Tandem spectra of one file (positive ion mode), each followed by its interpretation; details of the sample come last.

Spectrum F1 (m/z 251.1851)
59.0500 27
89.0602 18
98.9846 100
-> Composition C12H27O5+; not identified further. Much of the strong signal is not assigned to this ion. Elutes at 16.3 min.

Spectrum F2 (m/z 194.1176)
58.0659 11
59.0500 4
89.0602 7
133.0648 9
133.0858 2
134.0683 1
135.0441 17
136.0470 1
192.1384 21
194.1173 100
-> Ion C11H16NO2+, likely [M+H]+ of C11H15NO2; structure open. Elutes at 15.9 min.
Assigned peaks: 58.0659 C3H8N+; 59.0500 C3H7O+; 133.0648 C9H9O+ loss of C2H7NO; 135.0441 C8H7O2+ loss of C3H9N; 194.1173 C11H16NO2+ (precursor)
Candidates for C11H15NO2 [M+H]+, with the chance of each: 3,4-Methylenedioxy-N-methylamphetamine (MDMA), CNC(C)Cc1ccc2c(c1)OCO2: 0.17; CNC(C)Cc1cccc(C(=O)O)c1 (in silico): 0.13; 1,3-Benzodioxolylbutanamine, CCC(N)Cc1ccc2c(c1)OCO2: 0.05; something else: 0.65

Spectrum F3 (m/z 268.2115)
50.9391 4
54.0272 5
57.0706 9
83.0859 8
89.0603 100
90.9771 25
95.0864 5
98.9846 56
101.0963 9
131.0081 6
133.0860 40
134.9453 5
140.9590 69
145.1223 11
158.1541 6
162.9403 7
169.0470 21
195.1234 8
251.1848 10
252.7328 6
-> Likely Tetraethyleneglycol monobutyl ether, CCCCOCCOCCOCCOCCO or a close isomer (C12H26O5, [M+NH4]+). Elutes at 16.0 min.

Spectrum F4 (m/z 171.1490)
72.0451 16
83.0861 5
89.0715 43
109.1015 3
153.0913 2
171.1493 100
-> [M+H]+ of C9H18N2O; best candidate, uncertain: 3-Cyclohexyl-1,1-dimethylurea, CN(C)C(=O)NC1CCCCC1. Elutes at 16.0 min.
Assigned peaks: 72.0451 C3H6NO+ loss of C6H13N; 83.0861 C6H11+ loss of C3H8N2O; 89.0715 C3H9N2O+ loss of C6H10; 109.1015 C8H13+ loss of CH6N2O; 171.1493 C9H19N2O+ (precursor)
Candidates for C9H18N2O [M+H]+, with the chance of each: 3-Cyclohexyl-1,1-dimethylurea, CN(C)C(=O)NC1CCCCC1: 0.65; something else: 0.35

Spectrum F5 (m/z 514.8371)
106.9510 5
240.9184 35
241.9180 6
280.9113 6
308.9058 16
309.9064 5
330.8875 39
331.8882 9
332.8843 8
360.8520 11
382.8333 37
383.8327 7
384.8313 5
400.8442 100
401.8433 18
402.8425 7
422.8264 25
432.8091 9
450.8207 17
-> Likely inorganic or metal-containing ion. Elutes at 15.8 min.

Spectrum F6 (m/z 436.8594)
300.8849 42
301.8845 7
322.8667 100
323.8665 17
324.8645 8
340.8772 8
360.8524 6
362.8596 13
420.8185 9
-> Likely inorganic or metal-containing ion. Elutes at 16.0 min.

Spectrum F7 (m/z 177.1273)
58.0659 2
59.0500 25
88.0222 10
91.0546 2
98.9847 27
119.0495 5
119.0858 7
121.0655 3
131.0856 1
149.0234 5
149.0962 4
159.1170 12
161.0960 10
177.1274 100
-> Ion C12H17O+, likely [M+H]+ of C12H16O; structure open. Elutes at 15.9 min.
Assigned peaks: 59.0500 C3H7O+; 91.0546 C7H7+ loss of C5H10O; 119.0495 C8H7O+ loss of C4H10; 119.0858 C9H11+ loss of C3H6O; 121.0655 C8H9O+ loss of C4H8; 131.0856 C10H11+ loss of C2H6O; 149.0962 C10H13O+ loss of C2H4; 159.1170 C12H15+ loss of H2O; 161.0960 C11H13O+ loss of CH4; 177.1274 C12H17O+ (precursor)

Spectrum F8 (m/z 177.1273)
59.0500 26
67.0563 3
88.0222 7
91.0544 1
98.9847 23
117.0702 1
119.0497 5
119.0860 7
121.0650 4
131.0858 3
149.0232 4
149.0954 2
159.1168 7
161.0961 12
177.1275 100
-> Ion C12H17O+, likely [M+H]+ of C12H16O; structure open. Elutes at 16.2 min.
Assigned peaks: 59.0500 C3H7O+; 91.0544 C7H7+ loss of C5H10O; 117.0702 C9H9+ loss of C3H8O; 119.0497 C8H7O+ loss of C4H10; 119.0860 C9H11+ loss of C3H6O; 121.0650 C8H9O+ loss of C4H8; 131.0858 C10H11+ loss of C2H6O; 149.0954 C10H13O+ loss of C2H4; 159.1168 C12H15+ loss of H2O; 161.0961 C11H13O+ loss of CH4; 177.1275 C12H17O+ (precursor)

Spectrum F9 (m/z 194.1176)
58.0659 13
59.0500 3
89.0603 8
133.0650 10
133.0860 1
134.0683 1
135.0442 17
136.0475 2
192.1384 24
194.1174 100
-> Ion C11H16NO2+, likely [M+H]+ of C11H15NO2; structure open. Elutes at 16.3 min.
Assigned peaks: 58.0659 C3H8N+; 59.0500 C3H7O+; 133.0650 C9H9O+ loss of C2H7NO; 135.0442 C8H7O2+ loss of C3H9N; 194.1174 C11H16NO2+ (precursor)
Candidates for C11H15NO2 [M+H]+, with the chance of each: 3,4-Methylenedioxy-N-methylamphetamine (MDMA), CNC(C)Cc1ccc2c(c1)OCO2: 0.44; CNC(C)Cc1cccc(C(=O)O)c1 (in silico): 0.05; 1,3-Benzodioxolylbutanamine, CCC(N)Cc1ccc2c(c1)OCO2: 0.04; something else: 0.47

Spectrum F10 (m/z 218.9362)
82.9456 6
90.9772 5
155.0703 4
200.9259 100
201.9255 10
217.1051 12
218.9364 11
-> Likely inorganic or metal-containing ion. Elutes at 16.3 min.

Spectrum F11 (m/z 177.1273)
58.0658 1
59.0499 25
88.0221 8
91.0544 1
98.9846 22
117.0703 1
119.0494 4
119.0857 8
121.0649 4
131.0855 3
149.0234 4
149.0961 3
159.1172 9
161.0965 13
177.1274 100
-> Ion C12H17O+, likely [M+H]+ of C12H16O; structure open. Elutes at 16.4 min.
Assigned peaks: 59.0499 C3H7O+; 91.0544 C7H7+ loss of C5H10O; 117.0703 C9H9+ loss of C3H8O; 119.0494 C8H7O+ loss of C4H10; 119.0857 C9H11+ loss of C3H6O; 121.0649 C8H9O+ loss of C4H8; 131.0855 C10H11+ loss of C2H6O; 149.0961 C10H13O+ loss of C2H4; 159.1172 C12H15+ loss of H2O; 161.0965 C11H13O+ loss of CH4; 177.1274 C12H17O+ (precursor)

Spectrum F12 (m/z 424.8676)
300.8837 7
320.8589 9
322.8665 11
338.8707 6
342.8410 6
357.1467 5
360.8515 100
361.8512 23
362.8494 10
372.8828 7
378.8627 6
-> Likely inorganic or metal-containing ion. Elutes at 15.9 min.

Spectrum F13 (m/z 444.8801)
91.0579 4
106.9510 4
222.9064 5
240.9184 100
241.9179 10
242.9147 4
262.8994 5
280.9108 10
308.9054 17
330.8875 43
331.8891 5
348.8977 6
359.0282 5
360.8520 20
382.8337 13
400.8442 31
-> Likely inorganic or metal-containing ion. Elutes at 16.0 min.

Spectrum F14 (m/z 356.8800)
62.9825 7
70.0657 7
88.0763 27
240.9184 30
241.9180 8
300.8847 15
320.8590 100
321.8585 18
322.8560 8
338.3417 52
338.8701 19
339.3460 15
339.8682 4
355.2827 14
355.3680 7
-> Likely inorganic or metal-containing ion. Elutes at 16.2 min.

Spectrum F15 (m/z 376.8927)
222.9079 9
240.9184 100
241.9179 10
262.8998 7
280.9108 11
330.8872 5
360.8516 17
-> Likely inorganic or metal-containing ion. Elutes at 16.3 min.

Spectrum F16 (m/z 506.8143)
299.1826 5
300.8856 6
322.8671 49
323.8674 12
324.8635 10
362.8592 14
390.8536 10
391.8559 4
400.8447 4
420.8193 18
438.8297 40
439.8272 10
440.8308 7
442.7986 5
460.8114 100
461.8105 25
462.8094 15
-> Likely inorganic or metal-containing ion. Elutes at 16.2 min.

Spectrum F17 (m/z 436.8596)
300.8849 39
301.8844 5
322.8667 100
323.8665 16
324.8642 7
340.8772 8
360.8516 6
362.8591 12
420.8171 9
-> Likely inorganic or metal-containing ion. Elutes at 16.2 min.

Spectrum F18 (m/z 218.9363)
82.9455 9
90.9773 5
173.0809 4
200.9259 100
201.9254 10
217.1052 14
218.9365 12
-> Likely inorganic or metal-containing ion. Elutes at 15.9 min.

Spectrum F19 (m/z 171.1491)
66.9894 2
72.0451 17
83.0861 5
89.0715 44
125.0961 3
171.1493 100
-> [M+H]+ of C9H18N2O; best candidate, uncertain: 3-Cyclohexyl-1,1-dimethylurea, CN(C)C(=O)NC1CCCCC1. Elutes at 16.4 min.
Assigned peaks: 72.0451 C3H6NO+ loss of C6H13N; 83.0861 C6H11+ loss of C3H8N2O; 89.0715 C3H9N2O+ loss of C6H10; 125.0961 C8H13O+ loss of CH6N2; 171.1493 C9H19N2O+ (precursor)
Candidates for C9H18N2O [M+H]+, with the chance of each: 3-Cyclohexyl-1,1-dimethylurea, CN(C)C(=O)NC1CCCCC1: 0.65; something else: 0.35

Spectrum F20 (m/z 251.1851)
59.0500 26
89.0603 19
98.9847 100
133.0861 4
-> Composition C12H27O5+; not identified further. Much of the strong signal is not assigned to this ion. Elutes at 15.9 min.

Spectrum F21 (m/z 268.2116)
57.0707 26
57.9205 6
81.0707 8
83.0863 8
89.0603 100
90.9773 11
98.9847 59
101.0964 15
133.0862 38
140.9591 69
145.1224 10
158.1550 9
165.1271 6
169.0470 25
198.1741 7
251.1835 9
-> Likely Tetraethyleneglycol monobutyl ether, CCCCOCCOCCOCCOCCO or a close isomer (C12H26O5, [M+NH4]+). Class: Organooxygen compounds. Elutes at 16.2 min.
Assigned peaks: 57.0707 C4H9+; 81.0707 C6H9+; 83.0863 C6H11+; 89.0603 C4H9O2+; 101.0964 C6H13O+; 133.0862 C6H13O3+; 145.1224 C8H17O2+; 158.1550 C9H20NO+; 165.1271 C11H17O+; 251.1835 C12H27O5+ loss of NH3
Candidates for C12H26O5 [M+NH4]+, with the chance of each: Tetraethyleneglycol monobutyl ether, CCCCOCCOCCOCCOCCO: 0.42; something else: 0.58

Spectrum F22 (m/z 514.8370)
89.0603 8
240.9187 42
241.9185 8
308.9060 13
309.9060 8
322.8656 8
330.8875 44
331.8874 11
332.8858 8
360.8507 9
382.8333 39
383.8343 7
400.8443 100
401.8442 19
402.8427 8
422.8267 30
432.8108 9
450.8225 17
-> Likely inorganic or metal-containing ion. Elutes at 16.3 min.

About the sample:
Organism or sample type: Thalassiosira weissflogii
Mass spectrometer: Q Exactive Plus
Material: mannose-rich polymer (slime)
Treatment: hydrogen peroxide hydrolysis (3% H2O2, 50 C, 8 h)
Dataset: Cut slime Mannose partlial hydrolysis 1-10dilution LC-MS HILIC Orbitrap pos+neg MSMStop5
